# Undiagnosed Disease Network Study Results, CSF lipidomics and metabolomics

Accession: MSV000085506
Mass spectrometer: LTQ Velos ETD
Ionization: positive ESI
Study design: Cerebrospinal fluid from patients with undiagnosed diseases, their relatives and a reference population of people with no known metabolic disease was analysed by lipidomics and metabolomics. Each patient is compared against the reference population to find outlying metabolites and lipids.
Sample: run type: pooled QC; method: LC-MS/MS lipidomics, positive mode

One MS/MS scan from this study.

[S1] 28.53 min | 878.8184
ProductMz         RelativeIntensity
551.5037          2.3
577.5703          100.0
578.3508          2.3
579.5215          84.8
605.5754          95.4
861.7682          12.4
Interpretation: Ion formula C55H108NO6+; adduct and structure open. Likely class: Glycerolipids. A better scan would help confirm this. Confidence 0.93.
